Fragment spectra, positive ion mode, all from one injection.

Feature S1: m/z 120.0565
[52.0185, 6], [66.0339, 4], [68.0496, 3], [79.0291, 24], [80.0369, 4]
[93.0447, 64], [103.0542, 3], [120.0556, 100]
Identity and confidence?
Losses from the precursor: HCN to 93.0447. By mass alone: 93.0447 C5H5N2+, 79.0291 C4H3N2+, 52.0185 C3H2N+. tR 62 s.

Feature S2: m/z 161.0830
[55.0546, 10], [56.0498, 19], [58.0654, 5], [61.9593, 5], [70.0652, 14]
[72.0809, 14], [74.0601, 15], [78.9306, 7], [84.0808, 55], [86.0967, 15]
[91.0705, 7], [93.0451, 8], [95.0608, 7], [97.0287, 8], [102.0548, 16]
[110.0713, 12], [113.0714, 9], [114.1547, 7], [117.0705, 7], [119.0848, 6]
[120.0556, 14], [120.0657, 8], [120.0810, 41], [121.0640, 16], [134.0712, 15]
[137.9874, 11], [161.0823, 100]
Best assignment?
Losses from the precursor: HCN to 134.0712. By mass alone: 120.0810 C8H10N+, 84.0808 C5H10N+, 56.0498 C3H6N+. Often a marker: 120.0810 (phenylalanine immonium), 84.0808 (lysine or pipecolate immonium); isomers are possible. tR 62 s.

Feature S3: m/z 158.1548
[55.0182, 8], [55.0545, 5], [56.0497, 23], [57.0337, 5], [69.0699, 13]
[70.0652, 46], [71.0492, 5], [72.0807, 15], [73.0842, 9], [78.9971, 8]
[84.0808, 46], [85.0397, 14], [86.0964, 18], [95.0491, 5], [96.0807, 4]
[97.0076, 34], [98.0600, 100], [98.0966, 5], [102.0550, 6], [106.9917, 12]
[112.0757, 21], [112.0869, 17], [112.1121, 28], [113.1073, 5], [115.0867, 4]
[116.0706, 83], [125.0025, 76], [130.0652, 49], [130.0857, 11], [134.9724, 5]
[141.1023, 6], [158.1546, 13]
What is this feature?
Losses from the precursor: C2H6O to 112.1121. By mass alone: 112.1121 C7H14N+, 84.0808 C5H10N+, 70.0652 C4H8N+. Often a marker: 84.0808 (lysine or pipecolate immonium), 70.0652 (proline immonium); isomers are possible. tR 63 s.

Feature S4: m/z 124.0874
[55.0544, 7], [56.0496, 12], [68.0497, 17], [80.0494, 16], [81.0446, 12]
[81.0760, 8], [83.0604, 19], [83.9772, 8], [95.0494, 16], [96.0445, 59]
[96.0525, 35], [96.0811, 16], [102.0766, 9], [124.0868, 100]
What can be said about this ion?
Main product ions: 83.0604 C4H7N2+, 81.0446 C4H5N2+, 80.0494 C5H6N+, 68.0497 C4H6N+. Tentative composition C6H10N3+. tR 63 s.

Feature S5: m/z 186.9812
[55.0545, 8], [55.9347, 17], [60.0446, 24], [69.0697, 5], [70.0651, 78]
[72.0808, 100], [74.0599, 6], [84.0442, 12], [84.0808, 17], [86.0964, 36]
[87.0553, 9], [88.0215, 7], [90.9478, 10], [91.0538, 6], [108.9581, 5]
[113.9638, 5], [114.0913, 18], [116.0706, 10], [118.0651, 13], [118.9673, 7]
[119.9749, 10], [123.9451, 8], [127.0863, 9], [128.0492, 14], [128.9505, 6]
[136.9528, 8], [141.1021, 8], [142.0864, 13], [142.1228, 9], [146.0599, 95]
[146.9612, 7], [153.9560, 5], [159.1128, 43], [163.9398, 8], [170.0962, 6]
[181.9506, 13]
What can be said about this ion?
No confident match or formula. tR 64 s.

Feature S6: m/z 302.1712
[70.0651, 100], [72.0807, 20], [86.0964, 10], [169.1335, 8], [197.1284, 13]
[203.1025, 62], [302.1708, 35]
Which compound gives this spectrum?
Peaks explained: 203.1025 C8H15N2O4+, 197.1284 C10H17N2O2+, 169.1335 C9H17N2O+, 86.0964 C5H12N+, 72.0807 C4H10N+, 70.0651 C4H8N+. Tentatively Val-Pro-Ser, CC(C)C(N)C(=O)N1CCCC1C(=O)NC(CO)C(=O)O or a related isomer (C13H23N3O5, [M+H]+). tR 73 s.
Structure candidates for C13H23N3O5 [M+H]+, most likely first: Val-Pro-Ser, CC(C)C(N)C(=O)N1CCCC1C(=O)NC(CO)C(=O)O, p=59% | not listed, p=41%

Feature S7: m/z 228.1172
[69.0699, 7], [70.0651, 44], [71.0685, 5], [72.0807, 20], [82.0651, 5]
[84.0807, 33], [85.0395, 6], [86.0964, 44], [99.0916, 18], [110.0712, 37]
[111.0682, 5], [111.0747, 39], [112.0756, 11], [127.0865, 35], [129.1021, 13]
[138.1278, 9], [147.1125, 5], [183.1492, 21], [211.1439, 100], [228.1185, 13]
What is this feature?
Ion C9H15N4O3+, likely [M+H]+ of C9H14N4O3; structure open. The selected precursor is its M+1 isotope peak. tR 74 s.

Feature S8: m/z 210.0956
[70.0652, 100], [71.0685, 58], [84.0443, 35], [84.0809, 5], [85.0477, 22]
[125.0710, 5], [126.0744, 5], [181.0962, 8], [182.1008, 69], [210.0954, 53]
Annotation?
Losses from the precursor: CO to 182.1008. Ion formula C10H13N2O3+; adduct and structure open. The selected precursor is its M+1 isotope peak. tR 126 s.

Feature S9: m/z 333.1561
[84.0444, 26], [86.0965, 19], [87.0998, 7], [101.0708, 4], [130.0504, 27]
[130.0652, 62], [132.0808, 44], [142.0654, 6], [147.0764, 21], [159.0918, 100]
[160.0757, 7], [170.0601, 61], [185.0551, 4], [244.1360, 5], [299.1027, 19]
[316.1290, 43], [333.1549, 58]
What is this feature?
Losses from the precursor: NH3 to 316.1290. Tentatively tryptophylglutamine, NC(=O)CCC(NC(=O)C(N)Cc1c[nH]c2ccccc12)C(=O)O or a related isomer (C16H20N4O4, [M+H]+). tR 135 s.
Structure candidates for C16H20N4O4 [M+H]+, most likely first: tryptophylglutamine, NC(=O)CCC(NC(=O)C(N)Cc1c[nH]c2ccccc12)C(=O)O, p=54% | Tryptophyl-Gamma-glutamate, NC(CCC(=O)NC(=O)C(N)Cc1c[nH]c2ccccc12)C(=O)O, p=3% | not listed, p=43%

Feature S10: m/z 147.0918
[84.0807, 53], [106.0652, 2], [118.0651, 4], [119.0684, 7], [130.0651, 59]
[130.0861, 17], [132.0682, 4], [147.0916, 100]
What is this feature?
Losses from the precursor: NH3 to 130.0651. Ion formula C9H11N2+; adduct and structure open. tR 139 s.

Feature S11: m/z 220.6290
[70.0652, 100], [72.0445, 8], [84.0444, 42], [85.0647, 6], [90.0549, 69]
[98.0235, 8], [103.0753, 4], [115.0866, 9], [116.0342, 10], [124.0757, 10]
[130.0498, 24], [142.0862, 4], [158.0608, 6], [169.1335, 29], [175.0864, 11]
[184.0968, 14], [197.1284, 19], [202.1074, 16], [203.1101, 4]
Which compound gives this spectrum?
Unknown. tR 148 s.

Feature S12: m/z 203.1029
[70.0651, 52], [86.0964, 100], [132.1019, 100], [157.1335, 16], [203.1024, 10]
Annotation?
Ion C8H15N2O4+, likely [M+H]+ of C8H14N2O4; structure open. tR 149 s.
Structure candidates for C8H14N2O4 [M+H]+, most likely first: 2-[ethyl(oxamoyl)amino]butanoic acid, CCC(C(=O)O)N(CC)C(=O)C(N)=O, p=22% | not listed, p=78%

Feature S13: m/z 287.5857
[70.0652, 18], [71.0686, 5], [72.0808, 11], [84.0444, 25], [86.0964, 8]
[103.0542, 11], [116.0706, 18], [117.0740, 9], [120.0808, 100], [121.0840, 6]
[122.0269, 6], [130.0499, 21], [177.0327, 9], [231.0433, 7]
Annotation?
By mass alone: 84.0444 C4H6NO+, 72.0808 C4H10N+, 70.0652 C4H8N+. Often a marker: 84.0444 (glutamate or glutamine fragment), 70.0652 (proline immonium); isomers are possible. tR 171 s.

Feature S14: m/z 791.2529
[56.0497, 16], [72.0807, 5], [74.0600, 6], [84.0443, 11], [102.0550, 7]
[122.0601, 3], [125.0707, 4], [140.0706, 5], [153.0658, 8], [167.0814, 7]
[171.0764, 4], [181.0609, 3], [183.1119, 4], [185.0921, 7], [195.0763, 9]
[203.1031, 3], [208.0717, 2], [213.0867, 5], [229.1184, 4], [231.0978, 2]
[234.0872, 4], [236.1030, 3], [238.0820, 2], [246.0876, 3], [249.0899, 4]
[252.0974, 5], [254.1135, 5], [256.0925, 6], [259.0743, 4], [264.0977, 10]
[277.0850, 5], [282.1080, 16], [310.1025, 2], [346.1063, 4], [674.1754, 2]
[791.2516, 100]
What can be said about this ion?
By mass alone: 153.0658 C7H9N2O2+, 84.0443 C4H6NO+, 56.0497 C3H6N+. Often a marker: 84.0443 (glutamate or glutamine fragment); isomers are possible. tR 186 s.

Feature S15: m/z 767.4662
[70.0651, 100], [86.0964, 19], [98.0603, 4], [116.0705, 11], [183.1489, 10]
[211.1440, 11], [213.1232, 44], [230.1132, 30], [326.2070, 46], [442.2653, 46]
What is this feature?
By mass alone: 116.0705 C5H10NO2+, 86.0964 C5H12N+, 70.0651 C4H8N+. Often a marker: 86.0964 (leucine or isoleucine immonium), 70.0651 (proline immonium); isomers are possible. tR 189 s.

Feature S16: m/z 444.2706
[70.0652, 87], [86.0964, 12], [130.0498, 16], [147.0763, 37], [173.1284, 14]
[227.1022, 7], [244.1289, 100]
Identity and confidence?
Candidate ion formulas, none certain: C21H38N3O7+ 0.87. The first would be C21H37N3O7 as [M+H]+. Under C21H38N3O7+: fragment formulas: 244.1289 C10H18N3O4+, 173.1284 C8H17N2O2+, 147.0763 C5H11N2O3+, 130.0498 C5H8NO3+, 86.0964 C5H12N+, 70.0652 C4H8N+. tR 190 s.

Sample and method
Species: Pseudomonas aeruginosa
MS platform: Q Exactive
Preparation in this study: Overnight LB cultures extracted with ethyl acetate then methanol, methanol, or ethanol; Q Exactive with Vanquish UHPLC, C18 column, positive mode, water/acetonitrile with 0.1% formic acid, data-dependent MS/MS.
Strain: isolate VVP3
Health: cystic fibrosis clinical isolate
Material: culture
Medium: Lysogeny Broth (LB)
Extract: methanol
Project: P aeruginosa specialized metabolome
Tags: cystic fibrosis, pseudomonas
